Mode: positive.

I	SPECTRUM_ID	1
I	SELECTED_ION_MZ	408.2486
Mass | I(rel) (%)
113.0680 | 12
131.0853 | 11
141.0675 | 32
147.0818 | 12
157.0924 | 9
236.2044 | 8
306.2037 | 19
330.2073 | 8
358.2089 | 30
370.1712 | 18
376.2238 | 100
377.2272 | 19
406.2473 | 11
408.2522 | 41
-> Losses from the precursor: CH4O to 376.2238. Fragments with one fitting formula: 131.0853 C10H11+. Observed at 4.1 min.

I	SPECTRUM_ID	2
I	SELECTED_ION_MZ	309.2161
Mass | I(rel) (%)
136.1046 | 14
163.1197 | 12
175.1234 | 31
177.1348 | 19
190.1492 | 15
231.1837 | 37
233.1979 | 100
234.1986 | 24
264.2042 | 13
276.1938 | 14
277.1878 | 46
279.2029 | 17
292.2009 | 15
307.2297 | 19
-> Candidate ion formulas, none certain: C17H29N2O3+ (score 0.36, explains 55%). Observed at 4.1 min.

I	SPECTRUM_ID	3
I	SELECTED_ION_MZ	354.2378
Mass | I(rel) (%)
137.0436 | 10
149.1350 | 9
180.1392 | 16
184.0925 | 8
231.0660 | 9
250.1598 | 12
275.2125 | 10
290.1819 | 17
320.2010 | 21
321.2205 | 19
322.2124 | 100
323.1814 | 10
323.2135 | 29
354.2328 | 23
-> Losses from the precursor: CH4O to 322.2124. Candidate ion formulas, none certain: C16H37NO5P+ (score 0.15, explains 53%). Observed at 4.1 min.

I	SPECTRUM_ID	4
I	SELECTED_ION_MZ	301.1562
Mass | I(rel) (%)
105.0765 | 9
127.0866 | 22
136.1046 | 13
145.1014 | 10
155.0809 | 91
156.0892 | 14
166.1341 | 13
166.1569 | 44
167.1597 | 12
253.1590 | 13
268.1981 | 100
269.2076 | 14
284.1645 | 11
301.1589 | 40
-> Fragments with one fitting formula: 145.1014 C11H13+. Observed at 4.2 min.

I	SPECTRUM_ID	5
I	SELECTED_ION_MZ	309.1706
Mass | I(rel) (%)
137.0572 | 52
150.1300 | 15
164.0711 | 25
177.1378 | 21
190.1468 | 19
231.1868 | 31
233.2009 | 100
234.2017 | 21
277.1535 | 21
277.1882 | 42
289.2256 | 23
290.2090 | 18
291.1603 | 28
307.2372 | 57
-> Losses from the precursor: H2O to 291.1603. Observed at 4.2 min.

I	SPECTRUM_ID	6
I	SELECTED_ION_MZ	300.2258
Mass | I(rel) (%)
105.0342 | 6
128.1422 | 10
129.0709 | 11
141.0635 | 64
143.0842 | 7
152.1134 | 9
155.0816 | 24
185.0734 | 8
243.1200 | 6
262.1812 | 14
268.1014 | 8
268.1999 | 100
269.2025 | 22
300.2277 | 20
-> Losses from the precursor: CH4O to 268.1999. Fragments with one fitting formula: 128.1422 C8H18N+. Observed at 4.2 min.

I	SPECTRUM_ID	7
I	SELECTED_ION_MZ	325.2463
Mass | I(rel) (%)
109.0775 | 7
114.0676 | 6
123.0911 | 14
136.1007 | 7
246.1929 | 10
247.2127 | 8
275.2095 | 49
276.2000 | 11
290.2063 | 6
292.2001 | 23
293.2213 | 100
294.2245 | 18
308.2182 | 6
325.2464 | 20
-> Losses from the precursor: CH4O to 293.2213. Candidate ion formulas, none certain: C18H33N2O3+ (score 0.85, explains 64%). The first would be C18H32N2O3 as [M+H]+. Under C18H33N2O3+: assigned ions: 308.2182 C18H30NO3+, 293.2213 C17H29N2O2+, 275.2095 C17H27N2O+, 123.0911 C7H11N2+. Observed at 4.3 min.

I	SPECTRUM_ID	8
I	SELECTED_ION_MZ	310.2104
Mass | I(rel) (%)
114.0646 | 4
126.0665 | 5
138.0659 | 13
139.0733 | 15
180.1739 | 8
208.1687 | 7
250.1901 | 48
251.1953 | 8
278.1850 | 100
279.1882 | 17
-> Losses from the precursor: CH4O to 278.1850, C2H4O2 to 250.1901. Candidate ion formulas, none certain: C16H28N3O3+ (score 0.41, explains 76%). Observed at 4.3 min.

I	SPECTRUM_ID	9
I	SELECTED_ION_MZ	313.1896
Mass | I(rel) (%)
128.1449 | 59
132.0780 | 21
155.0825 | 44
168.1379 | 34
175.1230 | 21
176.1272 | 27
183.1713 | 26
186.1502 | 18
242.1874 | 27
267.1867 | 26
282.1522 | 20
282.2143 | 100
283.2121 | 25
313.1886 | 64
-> No annotation. Observed at 4.4 min.

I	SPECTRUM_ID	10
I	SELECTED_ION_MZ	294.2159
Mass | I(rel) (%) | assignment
113.0947 | 17 | C7H13O+
114.0644 | 10 | C4H8N3O+
136.0791 | 9 | 
138.0631 | 13 | 
154.0984 | 13 | 
176.0813 | 9 | 
194.1284 | 15 | C10H16N3O+
196.1429 | 16 | C10H18N3O+
206.1310 | 10 | 
219.1358 | 24 | 
220.1424 | 15 | C12H18N3O+
262.1901 | 100 | C15H24N3O+
263.1980 | 25 | 
292.2194 | 9 | 
-> Ion formula probably C16H28N3O2+. Observed at 4.4 min.

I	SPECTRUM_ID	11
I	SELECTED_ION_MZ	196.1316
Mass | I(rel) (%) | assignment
95.0746 | 28 | 
105.0728 | 13 | 
106.0631 | 20 | 
107.0561 | 15 | 
120.0814 | 35 | C8H10N+
121.0895 | 87 | 
135.0410 | 19 | 
136.0755 | 35 | C8H10NO+
136.1118 | 52 | C9H14N+
148.0772 | 13 | 
149.0844 | 29 | 
155.0874 | 14 | 
162.0872 | 13 | 
164.1057 | 100 | C10H14NO+
-> Ion formula probably C11H18NO2+. Observed at 4.4 min.

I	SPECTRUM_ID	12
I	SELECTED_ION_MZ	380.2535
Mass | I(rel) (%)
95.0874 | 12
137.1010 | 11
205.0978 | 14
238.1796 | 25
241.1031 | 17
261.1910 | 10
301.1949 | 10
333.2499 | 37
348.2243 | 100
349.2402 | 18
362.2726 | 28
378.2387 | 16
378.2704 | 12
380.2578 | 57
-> Candidate ion formulas, none certain: C20H34N3O4+ (score 0.16, explains 60%). Observed at 4.4 min.

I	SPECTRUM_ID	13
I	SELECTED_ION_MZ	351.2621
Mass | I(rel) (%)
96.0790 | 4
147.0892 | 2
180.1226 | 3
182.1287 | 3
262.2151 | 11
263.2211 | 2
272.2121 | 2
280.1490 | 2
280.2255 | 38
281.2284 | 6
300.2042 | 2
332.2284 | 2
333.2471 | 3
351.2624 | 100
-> Candidate ion formulas, none certain: C20H35N2O3+ (score 0.78, explains 61%). The first would be C20H34N2O3 as [M+H]+. Under C20H35N2O3+: assigned ions: 280.2255 C17H30NO2+, 262.2151 C17H28NO+, 96.0790 C6H10N+. Observed at 4.5 min.

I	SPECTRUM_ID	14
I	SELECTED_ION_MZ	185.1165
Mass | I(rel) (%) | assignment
107.0840 | 20 | C8H11+
111.0440 | 100 | C6H7O2+
115.0461 | 6 | 
122.0233 | 6 | 
124.0429 | 5 | 
124.0877 | 12 | 
125.0576 | 7 | 
129.0705 | 9 | 
135.0633 | 7 | 
153.0888 | 9 | 
153.1249 | 7 | 
-> Ion C10H17O3+, likely [M+H]+ of C10H16O3; structure open. Observed at 4.5 min.

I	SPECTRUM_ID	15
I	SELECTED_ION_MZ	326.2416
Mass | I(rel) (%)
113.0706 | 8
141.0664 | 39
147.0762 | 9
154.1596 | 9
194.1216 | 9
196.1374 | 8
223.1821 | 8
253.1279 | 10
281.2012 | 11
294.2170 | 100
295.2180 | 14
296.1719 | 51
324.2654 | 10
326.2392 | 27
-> Losses from the precursor: CH4O to 294.2170. Fragments with one fitting formula: 154.1596 C10H20N+, 113.0706 C5H9N2O+. Observed at 4.5 min.

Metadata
Source given for the study: animalia
Instrument: maXis
Preparation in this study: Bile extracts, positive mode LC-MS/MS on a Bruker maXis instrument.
Run details: method: positive mode LC-MS/MS, maXis; material: intestine
Dataset: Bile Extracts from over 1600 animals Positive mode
